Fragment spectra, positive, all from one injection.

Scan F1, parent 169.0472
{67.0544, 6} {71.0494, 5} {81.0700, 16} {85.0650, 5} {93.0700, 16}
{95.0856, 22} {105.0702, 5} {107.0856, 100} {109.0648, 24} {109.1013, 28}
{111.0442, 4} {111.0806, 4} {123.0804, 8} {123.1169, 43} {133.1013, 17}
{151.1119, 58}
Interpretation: Ion formula probably C6H10NaO4+. This scan alone may not settle the call. Much of the strong signal is not assigned to this ion. It comes off at 275 s.

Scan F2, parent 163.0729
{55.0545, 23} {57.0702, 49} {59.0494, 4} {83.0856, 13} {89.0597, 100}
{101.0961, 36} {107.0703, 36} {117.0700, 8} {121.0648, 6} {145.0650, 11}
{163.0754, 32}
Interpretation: Ion C10H11O2+, likely [M+H]+ of C10H10O2; structure open. It comes off at 269 s.

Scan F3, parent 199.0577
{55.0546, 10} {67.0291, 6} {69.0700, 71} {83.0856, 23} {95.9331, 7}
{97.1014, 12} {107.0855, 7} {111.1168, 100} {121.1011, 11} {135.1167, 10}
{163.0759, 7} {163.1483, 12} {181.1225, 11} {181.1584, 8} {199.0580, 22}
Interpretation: Ion formula probably C7H12NaO5+. It comes off at 269 s.

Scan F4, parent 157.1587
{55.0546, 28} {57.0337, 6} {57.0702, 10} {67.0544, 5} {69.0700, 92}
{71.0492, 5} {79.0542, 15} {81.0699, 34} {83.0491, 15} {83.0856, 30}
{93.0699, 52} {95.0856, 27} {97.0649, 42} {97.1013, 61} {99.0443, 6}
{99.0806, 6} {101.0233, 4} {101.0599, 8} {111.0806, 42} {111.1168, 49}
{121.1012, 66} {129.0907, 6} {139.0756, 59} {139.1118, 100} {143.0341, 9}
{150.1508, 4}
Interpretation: Ion C10H21O+, likely [M+H]+ of C10H20O; structure open. It comes off at 270 s.

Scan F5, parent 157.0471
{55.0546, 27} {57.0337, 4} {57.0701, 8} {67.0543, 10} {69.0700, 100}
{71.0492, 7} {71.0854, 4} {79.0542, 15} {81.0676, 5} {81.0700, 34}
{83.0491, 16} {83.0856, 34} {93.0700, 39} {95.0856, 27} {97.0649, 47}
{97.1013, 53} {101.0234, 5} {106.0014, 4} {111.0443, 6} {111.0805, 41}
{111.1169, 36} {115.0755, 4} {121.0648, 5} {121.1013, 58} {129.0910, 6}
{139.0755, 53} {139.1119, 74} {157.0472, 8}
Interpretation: Ion formula probably C5H10NaO4+. Much of the strong signal is not assigned to this ion. It comes off at 276 s.

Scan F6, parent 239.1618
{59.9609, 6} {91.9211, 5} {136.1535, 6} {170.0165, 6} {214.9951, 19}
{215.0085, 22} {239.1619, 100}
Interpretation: Ion formula probably C12H24NaO3+. This ion alone may not settle the call. It comes off at 283 s.

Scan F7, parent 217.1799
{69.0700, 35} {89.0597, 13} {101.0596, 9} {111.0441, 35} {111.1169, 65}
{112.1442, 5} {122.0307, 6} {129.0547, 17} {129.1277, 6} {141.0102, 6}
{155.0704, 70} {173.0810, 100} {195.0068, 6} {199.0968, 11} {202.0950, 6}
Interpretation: Ion C12H25O3+, likely [M+H]+ of C12H24O3; structure open. It comes off at 281 s.

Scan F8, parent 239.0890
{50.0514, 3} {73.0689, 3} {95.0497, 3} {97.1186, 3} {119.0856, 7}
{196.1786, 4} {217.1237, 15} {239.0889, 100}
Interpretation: Ion formula probably C10H16NaO5+. This ion alone may not settle the call. It comes off at 289 s.

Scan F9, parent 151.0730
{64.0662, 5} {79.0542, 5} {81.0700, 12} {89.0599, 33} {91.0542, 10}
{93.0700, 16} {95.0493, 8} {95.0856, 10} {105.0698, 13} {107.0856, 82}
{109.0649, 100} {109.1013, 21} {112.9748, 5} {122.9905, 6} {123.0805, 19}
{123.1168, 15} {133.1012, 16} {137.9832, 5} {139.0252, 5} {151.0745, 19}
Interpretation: Ion C9H11O2+, likely [M+H]+ of C9H10O2; structure open. It comes off at 283 s.
Fragment ions: m/z 151.0745 C9H11O2+ precursor; m/z 123.0805 C8H11O+; m/z 109.0649 C7H9O+; m/z 107.0856 C8H11+; m/z 105.0698 C8H9+; m/z 95.0856 C7H11+; m/z 95.0493 C6H7O+; m/z 93.0700 C7H9+; m/z 91.0542 C7H7+; m/z 81.0700 C6H9+; m/z 79.0542 C6H7+

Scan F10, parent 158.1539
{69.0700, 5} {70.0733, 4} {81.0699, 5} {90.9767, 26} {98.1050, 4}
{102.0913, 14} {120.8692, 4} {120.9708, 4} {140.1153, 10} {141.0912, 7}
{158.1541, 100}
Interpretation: Ion formula probably C9H20NO+. It comes off at 288 s.

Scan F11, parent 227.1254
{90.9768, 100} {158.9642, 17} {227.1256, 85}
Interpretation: The ion is C10H20NaO4+. This ion alone may not settle the call. Much of the strong signal is not assigned to this ion. It comes off at 282 s.

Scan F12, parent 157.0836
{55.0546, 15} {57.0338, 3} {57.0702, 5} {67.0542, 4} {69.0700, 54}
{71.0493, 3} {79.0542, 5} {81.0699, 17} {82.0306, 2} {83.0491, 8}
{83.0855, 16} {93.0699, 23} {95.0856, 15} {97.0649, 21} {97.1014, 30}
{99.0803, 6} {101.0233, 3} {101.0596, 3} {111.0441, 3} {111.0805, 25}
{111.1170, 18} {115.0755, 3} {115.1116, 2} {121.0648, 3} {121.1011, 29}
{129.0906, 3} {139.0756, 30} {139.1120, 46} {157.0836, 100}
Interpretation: Ion C6H14NaO3+, likely [M+Na]+ of C6H14O3; structure open. It comes off at 281 s.

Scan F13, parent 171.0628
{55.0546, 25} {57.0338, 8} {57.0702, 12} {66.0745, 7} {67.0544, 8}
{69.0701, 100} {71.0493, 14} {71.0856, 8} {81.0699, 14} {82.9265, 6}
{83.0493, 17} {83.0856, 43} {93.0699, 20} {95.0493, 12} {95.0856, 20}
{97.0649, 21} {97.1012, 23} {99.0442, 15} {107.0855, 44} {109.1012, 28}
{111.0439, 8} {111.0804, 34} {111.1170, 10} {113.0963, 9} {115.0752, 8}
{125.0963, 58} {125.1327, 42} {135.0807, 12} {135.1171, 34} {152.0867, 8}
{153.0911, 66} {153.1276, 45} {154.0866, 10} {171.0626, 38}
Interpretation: Ion C6H12NaO4+, likely [M+Na]+ of C6H12O4; structure open. It comes off at 286 s.

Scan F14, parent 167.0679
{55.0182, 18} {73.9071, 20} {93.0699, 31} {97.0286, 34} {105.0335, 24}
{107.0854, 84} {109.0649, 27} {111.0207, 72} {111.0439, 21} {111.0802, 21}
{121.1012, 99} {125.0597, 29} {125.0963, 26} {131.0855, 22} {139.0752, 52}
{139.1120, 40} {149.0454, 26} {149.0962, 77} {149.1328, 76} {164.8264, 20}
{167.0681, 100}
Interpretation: Ion formula probably C7H12NaO3+. This ion alone may not settle the call. It comes off at 268 s.

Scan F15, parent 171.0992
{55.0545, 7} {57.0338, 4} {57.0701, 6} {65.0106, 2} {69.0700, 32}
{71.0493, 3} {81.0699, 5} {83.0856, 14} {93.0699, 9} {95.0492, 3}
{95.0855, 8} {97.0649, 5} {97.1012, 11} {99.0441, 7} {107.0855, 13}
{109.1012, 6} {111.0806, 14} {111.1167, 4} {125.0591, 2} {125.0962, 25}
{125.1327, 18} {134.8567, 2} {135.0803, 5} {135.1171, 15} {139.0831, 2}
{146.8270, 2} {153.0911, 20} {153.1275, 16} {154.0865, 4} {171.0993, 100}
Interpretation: Small ions: 99.0441 C5H7O2+, 97.0649 C6H9O+, 95.0492 C6H7O+, 57.0701 C4H9+. It comes off at 280 s.

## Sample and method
MS platform: Q Exactive HF
Preparation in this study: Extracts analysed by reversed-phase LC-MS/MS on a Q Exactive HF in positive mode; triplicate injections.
Sample: method: positive mode LC-MS/MS, Q Exactive HF; run type: pooled QC
Project: DOM Interlab-LCMS 2021 - Lab24
